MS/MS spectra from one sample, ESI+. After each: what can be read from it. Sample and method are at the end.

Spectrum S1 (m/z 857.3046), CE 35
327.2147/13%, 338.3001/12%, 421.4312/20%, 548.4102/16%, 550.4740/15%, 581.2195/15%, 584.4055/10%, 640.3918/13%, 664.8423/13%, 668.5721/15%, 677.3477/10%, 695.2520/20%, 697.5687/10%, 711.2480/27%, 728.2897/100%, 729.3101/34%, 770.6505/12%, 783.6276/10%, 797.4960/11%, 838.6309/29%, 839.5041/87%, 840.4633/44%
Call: Mass differences fit C6H10O4 to 711.2480, C6H10O5 to 695.2520. tR 55.3 min.

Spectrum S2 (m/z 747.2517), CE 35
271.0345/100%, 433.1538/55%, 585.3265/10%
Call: Candidate ion formulas, none certain: C33H49O15P2+ 0.10. tR 55.4 min.

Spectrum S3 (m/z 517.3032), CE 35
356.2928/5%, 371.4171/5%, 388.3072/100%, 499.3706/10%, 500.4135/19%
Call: Candidate ion formulas, none certain: C25H46N2O7P+ 0.12. tR 55.4 min.

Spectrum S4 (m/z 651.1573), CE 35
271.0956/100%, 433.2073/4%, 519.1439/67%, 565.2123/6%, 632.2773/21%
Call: Candidate ion formulas, none certain: C24H38NaO15P2+ 0.39; C26H37O15P2+ 0.09. tR 55.5 min.

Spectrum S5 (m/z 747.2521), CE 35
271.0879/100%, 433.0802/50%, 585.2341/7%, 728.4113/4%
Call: Candidate ion formulas, none certain: C40H40N2NaO11+ 0.09. tR 55.5 min.

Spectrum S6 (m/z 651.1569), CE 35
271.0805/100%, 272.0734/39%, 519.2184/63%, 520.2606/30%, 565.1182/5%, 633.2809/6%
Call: No confident match or formula. tR 55.9 min.

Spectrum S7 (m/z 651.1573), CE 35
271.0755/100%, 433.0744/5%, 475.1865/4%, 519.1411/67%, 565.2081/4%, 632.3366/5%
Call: No confident match or formula. tR 56.0 min.

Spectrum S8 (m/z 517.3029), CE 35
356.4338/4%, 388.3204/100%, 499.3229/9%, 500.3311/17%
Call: Candidate ion formulas, none certain: C25H46N2O7P+ 0.12. tR 56.1 min.

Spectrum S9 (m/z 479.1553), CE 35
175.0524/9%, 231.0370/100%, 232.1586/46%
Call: No confident match or formula. tR 56.1 min.

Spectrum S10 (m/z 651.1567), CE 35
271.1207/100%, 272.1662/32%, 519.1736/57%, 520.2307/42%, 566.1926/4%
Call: Unknown. tR 56.1 min.

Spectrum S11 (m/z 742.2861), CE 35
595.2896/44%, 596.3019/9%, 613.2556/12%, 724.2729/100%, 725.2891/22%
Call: Candidate ion formulas, none certain: C39H45NNaO12+ 0.21. tR 56.7 min.

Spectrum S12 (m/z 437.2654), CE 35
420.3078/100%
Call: Ion formula probably C21H42O7P+. Much of the strong signal is not assigned to this ion. tR 57.0 min.

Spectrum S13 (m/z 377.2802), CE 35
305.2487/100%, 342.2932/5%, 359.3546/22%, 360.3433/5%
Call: Candidate ion formulas, none certain: C22H37N2O3+ 0.31. tR 57.2 min.

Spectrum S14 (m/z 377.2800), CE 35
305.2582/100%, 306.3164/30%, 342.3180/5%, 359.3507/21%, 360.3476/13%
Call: Candidate ion formulas, none certain: C22H37N2O3+ 0.43. tR 57.2 min.

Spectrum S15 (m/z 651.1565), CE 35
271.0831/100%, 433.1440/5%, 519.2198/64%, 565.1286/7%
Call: Composition C29H31O17+; not identified further. A better scan would help confirm this. tR 57.7 min.

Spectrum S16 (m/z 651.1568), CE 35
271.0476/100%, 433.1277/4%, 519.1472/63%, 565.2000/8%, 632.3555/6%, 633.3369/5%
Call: Composition C29H31O17+; not identified further. A better scan would help confirm this. Much of the strong signal is not assigned to this ion. tR 57.7 min.

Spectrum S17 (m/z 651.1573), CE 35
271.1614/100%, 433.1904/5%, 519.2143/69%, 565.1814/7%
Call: Composition C29H31O17+; not identified further. A better scan would help confirm this. Much of the strong signal is not assigned to this ion. tR 58.2 min.

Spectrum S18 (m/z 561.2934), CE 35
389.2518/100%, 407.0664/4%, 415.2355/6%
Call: Candidate ion formulas, none certain: C26H46N2O9P+ 0.11. tR 58.2 min.

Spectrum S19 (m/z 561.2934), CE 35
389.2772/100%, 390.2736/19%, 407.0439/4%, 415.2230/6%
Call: Candidate ion formulas, none certain: C29H45N4O3S2+ 0.10; C31H42N2NaO6+ 0.09. tR 58.4 min.

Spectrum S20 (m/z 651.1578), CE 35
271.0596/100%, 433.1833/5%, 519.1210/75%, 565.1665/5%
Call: No annotation. tR 58.8 min.

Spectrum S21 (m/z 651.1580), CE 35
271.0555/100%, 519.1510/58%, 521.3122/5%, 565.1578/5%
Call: Candidate ion formulas, none certain: C26H35O17S+ 0.23. tR 59.2 min.

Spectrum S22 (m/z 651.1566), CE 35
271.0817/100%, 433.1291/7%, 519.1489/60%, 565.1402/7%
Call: Candidate ion formulas, none certain: C29H31O17+ 0.66. If right, neutral C29H30O17, [M+H]+. tR 59.7 min.

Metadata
Listed for the study as a whole: Petroselinum crispum, blank sample
Mass spectrometer: LTQ-FT (Thermo Fisher Scientific)
Sample metadata: tissue: root; organism: Petroselinum crispum; treatment: cultivation shelf grown; cultivar: Paramount
Study: LC-MS analysis of parsley
Accession: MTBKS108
